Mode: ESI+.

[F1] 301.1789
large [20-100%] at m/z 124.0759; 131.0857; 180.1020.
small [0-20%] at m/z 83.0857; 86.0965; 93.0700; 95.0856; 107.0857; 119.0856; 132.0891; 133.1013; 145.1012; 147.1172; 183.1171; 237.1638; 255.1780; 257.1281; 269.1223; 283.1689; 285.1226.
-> Ion formula C19H25O3+; adduct and structure open. Some main peaks are unassigned, so the spectrum may be mixed. RT 196 s.

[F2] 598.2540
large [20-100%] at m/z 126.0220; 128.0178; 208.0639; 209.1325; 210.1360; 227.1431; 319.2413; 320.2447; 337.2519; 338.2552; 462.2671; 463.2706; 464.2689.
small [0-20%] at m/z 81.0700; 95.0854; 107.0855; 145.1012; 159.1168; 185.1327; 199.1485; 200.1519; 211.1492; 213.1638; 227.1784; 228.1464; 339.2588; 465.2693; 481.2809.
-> By mass alone: 159.1168 C12H15+, 145.1012 C11H13+, 107.0855 C8H11+, 95.0854 C7H11+, 81.0700 C6H9+. No formula scored well. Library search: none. RT 197 s.

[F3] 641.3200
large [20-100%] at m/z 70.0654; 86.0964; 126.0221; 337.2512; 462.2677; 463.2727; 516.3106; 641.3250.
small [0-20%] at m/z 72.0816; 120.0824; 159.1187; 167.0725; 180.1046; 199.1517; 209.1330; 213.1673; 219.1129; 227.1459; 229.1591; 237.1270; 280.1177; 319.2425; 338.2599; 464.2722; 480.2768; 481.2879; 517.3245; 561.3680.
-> By mass alone: 86.0964 C5H12N+, 72.0816 C4H10N+, 70.0654 C4H8N+. Often a marker: 86.0964 (leucine or isoleucine immonium), 70.0654 (proline immonium); isomers are possible. No formula scored well. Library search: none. RT 196 s.

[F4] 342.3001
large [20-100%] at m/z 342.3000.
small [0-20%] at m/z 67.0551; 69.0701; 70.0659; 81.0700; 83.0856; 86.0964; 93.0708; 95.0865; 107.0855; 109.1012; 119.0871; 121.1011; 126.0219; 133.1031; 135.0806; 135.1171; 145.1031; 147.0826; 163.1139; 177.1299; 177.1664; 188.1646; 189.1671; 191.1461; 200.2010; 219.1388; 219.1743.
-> Ion formula probably C20H40NO3+. RT 198 s.
Fragment ions: 67.0551 = C5H7+ | 69.0701 = C5H9+ | 70.0659 = C4H8N+ | 81.0700 = C6H9+ | 83.0856 = C6H11+ | 86.0964 = C5H12N+ | 93.0708 = C7H9+ | 95.0865 = C7H11+ | 107.0855 = C8H11+ | 109.1012 = C8H13+ | 121.1011 = C9H13+ | 135.0806 = C9H11O+ | 135.1171 = C10H15+ | 188.1646 = C10H22NO2+ | 200.2010 = C12H26NO+ | 342.3000 = C20H40NO3+ precursor

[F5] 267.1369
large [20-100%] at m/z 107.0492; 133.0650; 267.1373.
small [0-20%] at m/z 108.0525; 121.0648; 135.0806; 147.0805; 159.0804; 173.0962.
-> Likely formula C18H18O2 ([M+H]+, ion C18H19O2+). RT 195 s.
Fragment ions: 107.0492 = C7H7O+ | 121.0648 = C8H9O+ | 133.0650 = C9H9O+ | 135.0806 = C9H11O+ | 147.0805 = C10H11O+ | 159.0804 = C11H11O+ | 173.0962 = C12H13O+ loss of C6H6O | 267.1373 = C18H19O2+ precursor
Structure candidates for C18H18O2 [M+H]+, most likely first: 4b,5,6,10b,11,12-hexahydrochrysene-2,8-diol, Oc1ccc2c(c1)CCC1c3ccc(O)cc3CCC21: 0.08 | Oc1ccc2c(c1)CCC1(C2)Cc2ccc(O)cc2C1: 0.05 | Oc1ccc2c(c1)CC1(CC2)Cc2ccc(O)cc2C1: 0.04 | other: 0.83

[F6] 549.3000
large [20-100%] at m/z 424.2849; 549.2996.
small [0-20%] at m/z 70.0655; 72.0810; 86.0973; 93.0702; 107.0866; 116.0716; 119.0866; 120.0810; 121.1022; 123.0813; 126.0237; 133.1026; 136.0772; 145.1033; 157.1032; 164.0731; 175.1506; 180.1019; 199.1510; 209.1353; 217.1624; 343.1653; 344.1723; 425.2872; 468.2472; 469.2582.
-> By mass alone: 123.0813 C8H11O+, 121.1022 C9H13+, 120.0810 C8H10N+, 119.0866 C9H11+, 116.0716 C5H10NO2+, 107.0866 C8H11+, 93.0702 C7H9+, 86.0973 C5H12N+, 72.0810 C4H10N+, 70.0655 C4H8N+. Often a marker: 120.0810 (phenylalanine immonium), 86.0973 (leucine or isoleucine immonium), 70.0655 (proline immonium); isomers are possible. Ranked ion formulas (unconfirmed): C29H45N2O6S+, score 0.13. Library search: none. RT 192 s.

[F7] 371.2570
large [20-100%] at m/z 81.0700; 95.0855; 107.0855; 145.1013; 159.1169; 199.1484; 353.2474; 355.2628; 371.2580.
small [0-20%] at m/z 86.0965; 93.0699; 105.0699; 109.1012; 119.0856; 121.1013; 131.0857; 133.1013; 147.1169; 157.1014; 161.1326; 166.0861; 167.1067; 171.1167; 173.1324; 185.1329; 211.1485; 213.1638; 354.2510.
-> Precursor loses H2O to 353.2474. By mass alone: 173.1324 C13H17+, 171.1167 C13H15+, 161.1326 C12H17+, 159.1169 C12H15+, 157.1014 C12H13+, 147.1169 C11H15+, 145.1013 C11H13+, 133.1013 C10H13+, 131.0857 C10H11+, 121.1013 C9H13+, 119.0856 C9H11+, 109.1012 C8H13+, 107.0855 C8H11+, 105.0699 C8H9+, 95.0855 C7H11+, 93.0699 C7H9+, 86.0965 C5H12N+, 81.0700 C6H9+. No formula scored well. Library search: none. RT 196 s.

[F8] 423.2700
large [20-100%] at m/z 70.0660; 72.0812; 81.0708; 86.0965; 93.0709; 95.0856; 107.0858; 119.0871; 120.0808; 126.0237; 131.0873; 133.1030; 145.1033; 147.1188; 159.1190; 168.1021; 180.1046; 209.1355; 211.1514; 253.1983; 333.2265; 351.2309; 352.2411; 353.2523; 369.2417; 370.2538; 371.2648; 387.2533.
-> By mass alone: 120.0808 C8H10N+, 107.0858 C8H11+, 95.0856 C7H11+, 93.0709 C7H9+, 86.0965 C5H12N+, 81.0708 C6H9+, 72.0812 C4H10N+, 70.0660 C4H8N+. Often a marker: 120.0808 (phenylalanine immonium), 86.0965 (leucine or isoleucine immonium), 70.0660 (proline immonium); isomers are possible. No formula scored well. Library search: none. RT 194 s.

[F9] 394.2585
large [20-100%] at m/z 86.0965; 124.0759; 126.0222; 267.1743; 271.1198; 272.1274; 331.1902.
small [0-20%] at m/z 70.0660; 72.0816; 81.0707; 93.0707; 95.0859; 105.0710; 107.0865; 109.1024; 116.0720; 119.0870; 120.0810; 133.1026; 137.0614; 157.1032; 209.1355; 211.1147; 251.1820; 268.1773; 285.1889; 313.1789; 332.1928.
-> Ion formula probably C22H36NO5+. Some main peaks are unassigned, so the spectrum may be mixed. RT 199 s.

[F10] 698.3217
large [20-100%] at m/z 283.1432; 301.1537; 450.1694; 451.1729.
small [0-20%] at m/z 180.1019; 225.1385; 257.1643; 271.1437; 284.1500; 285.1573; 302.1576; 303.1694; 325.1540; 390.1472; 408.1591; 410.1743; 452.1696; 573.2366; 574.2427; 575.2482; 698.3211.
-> Likely formula C35H47N5O8S ([M+H]+, ion C35H48N5O8S+). Class: Tetrapyrroles and derivatives. RT 193 s.
Fragment ions: 180.1019 = C10H14NO2+ | 257.1643 = C16H21N2O+ | 303.1694 = C17H23N2O3+ | 408.1591 = C19H26N3O5S+ | 452.1696 = C25H26NO7+ | 573.2366 = C28H37N4O7S+ | 698.3211 = C35H48N5O8S+ precursor

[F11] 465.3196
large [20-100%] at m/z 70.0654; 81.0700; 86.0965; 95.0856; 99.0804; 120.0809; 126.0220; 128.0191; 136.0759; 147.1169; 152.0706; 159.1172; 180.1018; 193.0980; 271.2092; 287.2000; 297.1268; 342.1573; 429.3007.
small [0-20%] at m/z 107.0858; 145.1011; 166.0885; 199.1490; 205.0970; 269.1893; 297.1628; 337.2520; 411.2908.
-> Precursor loses 2 H2O to 429.3007, 3 H2O to 411.2908. By mass alone: 159.1172 C12H15+, 147.1169 C11H15+, 145.1011 C11H13+, 120.0809 C8H10N+, 107.0858 C8H11+, 95.0856 C7H11+, 86.0965 C5H12N+, 81.0700 C6H9+, 70.0654 C4H8N+. Often a marker: 120.0809 (phenylalanine immonium), 86.0965 (leucine or isoleucine immonium), 70.0654 (proline immonium); isomers are possible. No formula scored well. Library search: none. RT 193 s.

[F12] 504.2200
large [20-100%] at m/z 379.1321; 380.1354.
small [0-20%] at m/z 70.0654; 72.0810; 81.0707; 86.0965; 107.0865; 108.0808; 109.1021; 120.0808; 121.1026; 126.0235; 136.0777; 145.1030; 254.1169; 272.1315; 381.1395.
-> By mass alone: 120.0808 C8H10N+, 108.0808 C7H10N+, 86.0965 C5H12N+, 72.0810 C4H10N+, 70.0654 C4H8N+. Often a marker: 86.0965 (leucine or isoleucine immonium); isomers are possible. No formula scored well. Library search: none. RT 195 s.

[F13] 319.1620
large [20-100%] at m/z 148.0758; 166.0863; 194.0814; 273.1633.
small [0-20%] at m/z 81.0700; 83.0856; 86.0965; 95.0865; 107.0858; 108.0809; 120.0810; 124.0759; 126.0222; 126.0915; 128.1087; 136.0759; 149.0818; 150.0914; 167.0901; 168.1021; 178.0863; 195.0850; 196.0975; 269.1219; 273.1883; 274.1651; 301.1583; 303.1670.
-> Likely formula C17H22N2O4 ([M+H]+, ion C17H23N2O4+). RT 193 s.
Fragment ions: 81.0700 = C6H9+ | 83.0856 = C6H11+ | 86.0965 = C5H12N+ | 95.0865 = C7H11+ | 107.0858 = C8H11+ | 108.0809 = C7H10N+ | 120.0810 = C8H10N+ | 124.0759 = C7H10NO+ | 126.0915 = C7H12NO+ | 136.0759 = C8H10NO+ | 148.0758 = C9H10NO+ | 150.0914 = C9H12NO+ | 166.0863 = C9H12NO2+ | 168.1021 = C9H14NO2+ | 178.0863 = C10H12NO2+ | 194.0814 = C10H12NO3+ | 196.0975 = C10H14NO3+

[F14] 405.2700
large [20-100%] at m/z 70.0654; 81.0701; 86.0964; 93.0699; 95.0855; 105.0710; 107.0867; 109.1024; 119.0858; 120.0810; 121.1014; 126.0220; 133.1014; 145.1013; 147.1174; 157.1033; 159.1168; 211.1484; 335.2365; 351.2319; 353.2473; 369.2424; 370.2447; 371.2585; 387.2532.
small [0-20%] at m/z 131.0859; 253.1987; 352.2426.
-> By mass alone: 159.1168 C12H15+, 147.1174 C11H15+, 145.1013 C11H13+, 133.1014 C10H13+, 131.0859 C10H11+, 121.1014 C9H13+, 120.0810 C8H10N+, 119.0858 C9H11+, 109.1024 C8H13+, 107.0867 C8H11+, 105.0710 C8H9+, 95.0855 C7H11+, 93.0699 C7H9+, 86.0964 C5H12N+, 81.0701 C6H9+, 70.0654 C4H8N+. Often a marker: 120.0810 (phenylalanine immonium), 86.0964 (leucine or isoleucine immonium), 70.0654 (proline immonium); isomers are possible. No formula scored well. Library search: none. RT 192 s.

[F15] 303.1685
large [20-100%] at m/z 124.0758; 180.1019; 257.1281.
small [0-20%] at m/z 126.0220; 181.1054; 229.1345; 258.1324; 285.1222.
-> Ion formula probably C17H23N2O3+. This scan alone may not settle the call. RT 191 s.
Fragment ions: 124.0758 = C7H10NO+ | 180.1019 = C10H14NO2+ | 229.1345 = C14H17N2O+ loss of C3H6O2 | 257.1281 = C15H17N2O2+ loss of C2H6O

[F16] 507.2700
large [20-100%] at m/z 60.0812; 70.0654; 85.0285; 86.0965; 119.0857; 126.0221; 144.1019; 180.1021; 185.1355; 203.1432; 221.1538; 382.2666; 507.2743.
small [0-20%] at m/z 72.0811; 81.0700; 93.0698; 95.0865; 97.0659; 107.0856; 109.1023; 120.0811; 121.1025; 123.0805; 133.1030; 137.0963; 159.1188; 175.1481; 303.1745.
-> Likely formula C23H42N2O8S ([M+H]+, ion C23H43N2O8S+). RT 193 s.
Fragment ions: 60.0812 = C3H10N+ | 70.0654 = C4H8N+ | 72.0811 = C4H10N+ | 81.0700 = C6H9+ | 85.0285 = C4H5O2+ | 86.0965 = C5H12N+ | 93.0698 = C7H9+ | 95.0865 = C7H11+ | 97.0659 = C6H9O+ | 107.0856 = C8H11+ | 109.1023 = C8H13+ | 119.0857 = C9H11+ | 120.0811 = C8H10N+ | 121.1025 = C9H13+ | 123.0805 = C8H11O+ | 126.0221 = C2H8NO3S+ | 137.0963 = C9H13O+ | 144.1019 = C7H14NO2+ | 175.1481 = C13H19+ | 180.1021 = C10H14NO2+ | 185.1355 = C11H21S+ | 203.1432 = C14H19O+ | 221.1538 = C14H21O2+ | 303.1745 = C14H27N2O3S+ | 507.2743 = C23H43N2O8S+ precursor
Structure candidates for C23H42N2O8S [M+H]+, most likely first: C[N+](C)(C)CC(CC(=O)[O-])OC(=O)CCCCCCCC=CCCCC(=O)NCCS(=O)(=O)O (in silico): 0.11 | other: 0.89

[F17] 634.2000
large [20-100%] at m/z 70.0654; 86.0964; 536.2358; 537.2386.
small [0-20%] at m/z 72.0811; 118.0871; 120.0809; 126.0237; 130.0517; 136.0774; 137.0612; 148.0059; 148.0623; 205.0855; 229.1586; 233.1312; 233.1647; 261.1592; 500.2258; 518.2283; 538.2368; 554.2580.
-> By mass alone: 120.0809 C8H10N+, 86.0964 C5H12N+, 72.0811 C4H10N+, 70.0654 C4H8N+. Often a marker: 86.0964 (leucine or isoleucine immonium), 70.0654 (proline immonium); isomers are possible. No formula scored well. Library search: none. RT 193 s.

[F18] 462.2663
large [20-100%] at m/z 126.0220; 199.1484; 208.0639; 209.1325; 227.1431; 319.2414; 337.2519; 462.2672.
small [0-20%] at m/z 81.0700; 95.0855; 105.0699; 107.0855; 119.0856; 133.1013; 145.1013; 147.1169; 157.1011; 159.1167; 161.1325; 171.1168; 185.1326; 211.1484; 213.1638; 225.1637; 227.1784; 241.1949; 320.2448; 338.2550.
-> Ion formula probably C26H40NO4S+. RT 195 s.
Fragment ions: 81.0700 = C6H9+ | 95.0855 = C7H11+ | 105.0699 = C8H9+ | 107.0855 = C8H11+ | 119.0856 = C9H11+ | 126.0220 = C2H8NO3S+ | 133.1013 = C10H13+ | 145.1013 = C11H13+ | 147.1169 = C11H15+ | 157.1011 = C12H13+ | 159.1167 = C12H15+ | 161.1325 = C12H17+ | 171.1168 = C13H15+ | 185.1326 = C14H17+ | 199.1484 = C15H19+ | 208.0639 = C7H14NO4S+ | 209.1325 = C16H17+ | 211.1484 = C16H19+ | 213.1638 = C16H21+ | 225.1637 = C17H21+ | 227.1431 = C16H19O+ | 227.1784 = C17H23+ | 241.1949 = C18H25+ | 319.2414 = C24H31+ | 337.2519 = C24H33O+ | 462.2672 = C26H40NO4S+ precursor

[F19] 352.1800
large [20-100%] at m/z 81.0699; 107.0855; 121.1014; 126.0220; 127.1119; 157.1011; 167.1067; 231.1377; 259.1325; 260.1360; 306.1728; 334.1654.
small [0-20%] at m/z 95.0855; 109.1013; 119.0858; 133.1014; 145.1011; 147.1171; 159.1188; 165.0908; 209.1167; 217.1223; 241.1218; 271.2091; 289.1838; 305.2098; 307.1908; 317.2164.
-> Likely formula C15H29NO6S ([M+H]+, ion C15H30NO6S+). RT 197 s.
Fragment ions: 81.0699 = C6H9+ | 95.0855 = C7H11+ | 107.0855 = C8H11+ | 109.1013 = C8H13+ | 119.0858 = C9H11+ | 121.1014 = C9H13+ | 126.0220 = C2H8NO3S+ | 127.1119 = C8H15O+ | 133.1014 = C10H13+ | 145.1011 = C11H13+ | 147.1171 = C11H15+ | 157.1011 = C12H13+ | 165.0908 = C10H13O2+ | 167.1067 = C10H15O2+ | 209.1167 = C12H17O3+ | 217.1223 = C14H17O2+ | 306.1728 = C14H28NO4S+ loss of CH2O2
Structure candidates for C15H29NO6S [M+H]+, most likely first: O=C(O)CCCCCCCCCCCC(=O)NCCS(=O)(=O)O (in silico): 0.16 | other: 0.84

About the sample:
Source: Mus musculus
Mass spectrometer: Q Exactive
This injection: medium: high-fat diet; time: age 13 weeks; genotype: Ldlr knockout; health: healthy; material: feces; method: RPLC positive mode Q Exactive; treatment: air (control)
Dataset: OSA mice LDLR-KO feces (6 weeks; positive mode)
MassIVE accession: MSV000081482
